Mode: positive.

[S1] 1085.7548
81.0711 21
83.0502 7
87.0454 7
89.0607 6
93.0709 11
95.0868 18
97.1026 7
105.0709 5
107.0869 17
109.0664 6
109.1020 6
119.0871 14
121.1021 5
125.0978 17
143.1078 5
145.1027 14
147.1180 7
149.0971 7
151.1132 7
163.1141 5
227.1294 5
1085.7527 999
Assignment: Ion formula probably C54H110NaO19+. Another ion of the same compound would help confirm this. RT 5.7 min.

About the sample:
Source given for the study: environmental samples
Acquired on: Q Exactive
Preparation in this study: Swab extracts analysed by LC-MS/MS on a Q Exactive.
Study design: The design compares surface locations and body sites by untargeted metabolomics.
Area: driver
Material: car surface swab
Data set: MS Human habitat Group 3
